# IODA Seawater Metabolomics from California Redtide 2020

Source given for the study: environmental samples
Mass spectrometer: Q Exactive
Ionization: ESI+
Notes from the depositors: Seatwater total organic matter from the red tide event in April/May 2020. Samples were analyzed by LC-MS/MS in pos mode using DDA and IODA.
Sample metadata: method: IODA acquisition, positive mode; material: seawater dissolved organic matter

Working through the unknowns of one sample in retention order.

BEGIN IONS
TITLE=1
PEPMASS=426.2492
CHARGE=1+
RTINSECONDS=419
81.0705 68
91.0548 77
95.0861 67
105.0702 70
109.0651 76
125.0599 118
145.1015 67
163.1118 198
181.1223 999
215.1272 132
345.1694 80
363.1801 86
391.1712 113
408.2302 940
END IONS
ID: Low-mass fragments fit 163.1118 C11H15O+, 125.0599 C7H9O2+, 109.0651 C7H9O+, 105.0702 C8H9+, 95.0861 C7H11+, 91.0548 C7H7+, 81.0705 C6H9+.

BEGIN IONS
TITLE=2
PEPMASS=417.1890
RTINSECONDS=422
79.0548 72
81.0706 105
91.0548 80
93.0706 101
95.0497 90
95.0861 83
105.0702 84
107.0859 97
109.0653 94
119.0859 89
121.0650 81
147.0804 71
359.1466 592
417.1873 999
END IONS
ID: Best ion formula, uncertain: C21H30NaO7+. Another ion of the same compound would help confirm this.
Annotated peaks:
- 79.0548: C6H7+
- 81.0706: C6H9+
- 91.0548: C7H7+
- 93.0706: C7H9+
- 95.0497: C6H7O+
- 95.0861: C7H11+
- 105.0702: C8H9+
- 107.0859: C8H11+
- 109.0653: C7H9O+
- 119.0859: C9H11+
- 121.0650: C8H9O+
- 359.1466: C18H24NaO6+
- 417.1873: C21H30NaO7+ (precursor)

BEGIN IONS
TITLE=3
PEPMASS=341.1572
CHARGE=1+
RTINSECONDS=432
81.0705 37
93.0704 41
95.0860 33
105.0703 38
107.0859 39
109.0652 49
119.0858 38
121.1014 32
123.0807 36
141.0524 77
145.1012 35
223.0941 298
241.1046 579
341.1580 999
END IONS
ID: Best ion formula, uncertain: C15H26NaO7+. The call may need more than this one scan.
Annotated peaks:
- 81.0705: C6H9+
- 93.0704: C7H9+
- 95.0860: C7H11+
- 105.0703: C8H9+
- 107.0859: C8H11+
- 109.0652: C7H9O+
- 119.0858: C9H11+
- 123.0807: C8H11O+
- 141.0524: C5H10NaO3+
- 223.0941: C10H16NaO4+
- 241.1046: C10H18NaO5+
- 341.1580: C15H26NaO7+ (precursor)

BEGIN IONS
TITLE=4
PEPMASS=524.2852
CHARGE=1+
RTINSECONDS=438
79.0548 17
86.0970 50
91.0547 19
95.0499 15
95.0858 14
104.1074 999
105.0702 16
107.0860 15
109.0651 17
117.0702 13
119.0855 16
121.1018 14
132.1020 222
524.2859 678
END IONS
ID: Low-mass fragments fit 132.1020 C6H14NO2+, 104.1074 C5H14NO+, 86.0970 C5H12N+. Candidate ion formulas, none certain: C27H42NO9+ 0.88.

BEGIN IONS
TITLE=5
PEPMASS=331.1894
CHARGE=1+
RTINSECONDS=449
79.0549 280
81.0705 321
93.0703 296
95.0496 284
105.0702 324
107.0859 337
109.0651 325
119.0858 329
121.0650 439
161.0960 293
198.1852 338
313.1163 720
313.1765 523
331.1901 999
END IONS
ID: The ion is C20H27O4+.
Annotated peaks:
- 79.0549: C6H7+
- 81.0705: C6H9+
- 93.0703: C7H9+
- 95.0496: C6H7O+
- 105.0702: C8H9+
- 107.0859: C8H11+
- 109.0651: C7H9O+
- 119.0858: C9H11+
- 121.0650: C8H9O+
- 161.0960: C11H13O+
- 331.1901: C20H27O4+ (precursor)

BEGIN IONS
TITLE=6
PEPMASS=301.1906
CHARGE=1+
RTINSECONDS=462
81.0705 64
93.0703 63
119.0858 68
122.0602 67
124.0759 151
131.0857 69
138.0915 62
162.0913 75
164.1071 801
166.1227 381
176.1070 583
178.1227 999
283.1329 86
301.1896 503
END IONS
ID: Candidate ion formulas, none certain: C18H25N2O2+ 0.69. If right, neutral C18H24N2O2, [M+H]+. If C18H25N2O2+: assigned ions: 178.1227 C11H16NO+, 176.1070 C11H14NO+, 166.1227 C10H16NO+, 164.1071 C10H14NO+, 162.0913 C10H12NO+, 138.0915 C8H12NO+, 131.0857 C10H11+, 124.0759 C7H10NO+, 122.0602 C7H8NO+, 119.0858 C9H11+, 93.0703 C7H9+, 81.0705 C6H9+.

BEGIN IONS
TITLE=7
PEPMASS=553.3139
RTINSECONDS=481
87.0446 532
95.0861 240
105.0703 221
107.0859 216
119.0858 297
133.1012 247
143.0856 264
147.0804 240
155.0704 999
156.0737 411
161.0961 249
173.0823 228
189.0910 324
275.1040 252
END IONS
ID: Low-mass fragments fit 173.0823 C9H9N4+, 155.0704 C8H11O3+, 143.0856 C11H11+, 119.0858 C9H11+, 107.0859 C8H11+, 105.0703 C8H9+, 95.0861 C7H11+, 87.0446 C4H7O2+.

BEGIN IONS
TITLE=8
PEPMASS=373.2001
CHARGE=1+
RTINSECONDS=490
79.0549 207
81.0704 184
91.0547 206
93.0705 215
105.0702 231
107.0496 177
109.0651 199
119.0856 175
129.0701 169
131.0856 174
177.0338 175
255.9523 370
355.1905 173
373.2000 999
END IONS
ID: The ion is C22H29O5+.
Annotated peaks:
- 79.0549: C6H7+
- 81.0704: C6H9+
- 91.0547: C7H7+
- 93.0705: C7H9+
- 105.0702: C8H9+
- 107.0496: C7H7O+
- 109.0651: C7H9O+
- 119.0856: C9H11+
- 129.0701: C10H9+
- 131.0856: C10H11+
- 355.1905: C22H27O4+
- 373.2000: C22H29O5+ (precursor)

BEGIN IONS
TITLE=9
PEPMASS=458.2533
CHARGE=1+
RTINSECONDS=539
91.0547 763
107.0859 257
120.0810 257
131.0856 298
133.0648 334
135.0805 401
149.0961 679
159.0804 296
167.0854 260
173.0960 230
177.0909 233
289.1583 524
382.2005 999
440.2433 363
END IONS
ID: The ion is C26H36NO6+.
Annotated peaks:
- 91.0547: C7H7+
- 107.0859: C8H11+
- 120.0810: C8H10N+
- 131.0856: C10H11+
- 133.0648: C9H9O+
- 135.0805: C9H11O+
- 149.0961: C10H13O+
- 159.0804: C11H11O+
- 167.0854: C13H11+
- 173.0960: C12H13O+
- 177.0909: C11H13O2+
- 440.2433: C26H34NO5+

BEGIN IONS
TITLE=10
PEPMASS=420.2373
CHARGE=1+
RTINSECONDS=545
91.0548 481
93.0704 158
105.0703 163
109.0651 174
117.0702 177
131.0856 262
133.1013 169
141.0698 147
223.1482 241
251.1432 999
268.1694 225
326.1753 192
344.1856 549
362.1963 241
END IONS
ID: C23H34NO6+; most likely C23H33NO6 as [M+H]+. No structure assigned.
Annotated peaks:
- 91.0548: C7H7+
- 93.0704: C7H9+
- 105.0703: C8H9+
- 109.0651: C7H9O+
- 117.0702: C9H9+
- 131.0856: C10H11+
- 141.0698: C11H9+
- 223.1482: C17H19+
- 268.1694: C18H22NO+
- 326.1753: C20H24NO3+
- 344.1856: C20H26NO4+
- 362.1963: C20H28NO5+

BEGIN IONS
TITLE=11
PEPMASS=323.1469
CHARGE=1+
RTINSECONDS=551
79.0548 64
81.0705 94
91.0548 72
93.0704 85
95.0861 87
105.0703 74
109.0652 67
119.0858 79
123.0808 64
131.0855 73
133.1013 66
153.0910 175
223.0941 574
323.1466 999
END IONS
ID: Low-mass fragments fit 131.0855 C10H11+, 123.0808 C8H11O+, 119.0858 C9H11+, 109.0652 C7H9O+, 105.0703 C8H9+, 95.0861 C7H11+, 93.0704 C7H9+, 91.0548 C7H7+, 81.0705 C6H9+, 79.0548 C6H7+.

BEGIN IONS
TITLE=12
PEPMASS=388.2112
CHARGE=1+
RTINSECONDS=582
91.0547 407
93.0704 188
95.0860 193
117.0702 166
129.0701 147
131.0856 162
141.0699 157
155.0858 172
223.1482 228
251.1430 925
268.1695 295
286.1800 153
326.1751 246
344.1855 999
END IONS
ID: C22H30NO5+; most likely C22H29NO5 as [M+H]+. No structure assigned.
Annotated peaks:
- 91.0547: C7H7+
- 93.0704: C7H9+
- 95.0860: C7H11+
- 117.0702: C9H9+
- 129.0701: C10H9+
- 131.0856: C10H11+
- 141.0699: C11H9+
- 155.0858: C12H11+
- 223.1482: C17H19+
- 251.1430: C18H19O+
- 268.1695: C18H22NO+
- 286.1800: C18H24NO2+
- 326.1751: C20H24NO3+
- 344.1855: C20H26NO4+

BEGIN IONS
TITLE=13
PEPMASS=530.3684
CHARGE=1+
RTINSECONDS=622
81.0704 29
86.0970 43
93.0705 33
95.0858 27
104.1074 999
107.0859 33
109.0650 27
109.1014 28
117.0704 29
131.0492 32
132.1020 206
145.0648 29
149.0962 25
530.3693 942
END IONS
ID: Low-mass fragments fit 132.1020 C6H14NO2+, 104.1074 C5H14NO+. Candidate ion formulas, none certain: C28H52NO8+ 0.84.

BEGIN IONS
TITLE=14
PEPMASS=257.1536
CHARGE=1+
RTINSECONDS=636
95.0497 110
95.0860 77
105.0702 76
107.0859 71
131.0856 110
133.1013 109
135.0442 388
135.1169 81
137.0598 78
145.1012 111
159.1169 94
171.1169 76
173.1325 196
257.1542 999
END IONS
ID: Best ion formula, uncertain: C17H21O2+.
Annotated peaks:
- 95.0497: C6H7O+
- 95.0860: C7H11+
- 105.0702: C8H9+
- 107.0859: C8H11+
- 131.0856: C10H11+
- 135.0442: C8H7O2+
- 135.1169: C10H15+
- 137.0598: C8H9O2+
- 159.1169: C12H15+
- 171.1169: C13H15+
- 173.1325: C13H17+
- 257.1542: C17H21O2+ (precursor)

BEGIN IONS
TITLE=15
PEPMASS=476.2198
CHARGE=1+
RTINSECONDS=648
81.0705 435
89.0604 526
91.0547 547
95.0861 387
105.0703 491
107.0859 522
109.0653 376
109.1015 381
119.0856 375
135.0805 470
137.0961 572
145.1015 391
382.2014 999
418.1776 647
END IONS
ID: Low-mass fragments fit 137.0961 C9H13O+, 135.0805 C9H11O+, 119.0856 C9H11+, 109.1015 C8H13+, 109.0653 C7H9O+, 107.0859 C8H11+, 105.0703 C8H9+, 95.0861 C7H11+, 91.0547 C7H7+, 89.0604 C4H9O2+, 81.0705 C6H9+. Candidate ion formulas, none certain: C25H35NO6P+ 0.27.

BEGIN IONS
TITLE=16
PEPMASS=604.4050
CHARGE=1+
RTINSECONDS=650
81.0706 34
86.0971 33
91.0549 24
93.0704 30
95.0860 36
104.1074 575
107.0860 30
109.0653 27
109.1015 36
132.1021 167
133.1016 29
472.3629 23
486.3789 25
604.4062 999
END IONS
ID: Candidate ion formulas, none certain: C31H58NO10+ 0.78. If C31H58NO10+: peaks explained: 486.3789 C27H52NO6+, 109.1015 C8H13+, 109.0653 C7H9O+, 107.0860 C8H11+, 95.0860 C7H11+, 93.0704 C7H9+, 91.0549 C7H7+, 81.0706 C6H9+.

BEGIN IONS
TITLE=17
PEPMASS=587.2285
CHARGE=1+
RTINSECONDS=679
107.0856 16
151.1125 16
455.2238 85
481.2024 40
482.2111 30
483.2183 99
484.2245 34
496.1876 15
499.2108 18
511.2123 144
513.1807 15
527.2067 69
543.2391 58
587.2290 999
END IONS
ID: C35H31N4O5+; most likely C35H30N4O5 as [M+H]+. No structure assigned. Likely class: Tetrapyrroles and derivatives.
Annotated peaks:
- 107.0856: C8H11+
- 151.1125: C10H15O+
- 482.2111: C34H28NO2+
- 496.1876: C29H26N3O5+
- 511.2123: C33H27N4O2+
- 513.1807: C33H25N2O4+
- 527.2067: C33H27N4O3+
- 543.2391: C34H31N4O3+
- 587.2290: C35H31N4O5+ (precursor)
Candidates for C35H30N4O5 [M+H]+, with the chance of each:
- C=CC1=C(C)c2cc3[nH]c(c(C=CC(=O)O)c3C)c3c4nc(cc5[nH]c(cc1n2)c(C)c5C=C)C(C)=C4C(=O)C3C(=O)OC, p=0.44
- other, p=0.56

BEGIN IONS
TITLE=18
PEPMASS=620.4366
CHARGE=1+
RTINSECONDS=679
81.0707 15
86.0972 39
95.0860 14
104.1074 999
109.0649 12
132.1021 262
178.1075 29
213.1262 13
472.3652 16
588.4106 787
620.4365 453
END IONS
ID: Mass differences fit CH4O to 588.4106. Low-mass fragments fit 132.1021 C6H14NO2+, 104.1074 C5H14NO+. Candidate ion formulas, none certain: C32H62NO10+ 0.80.
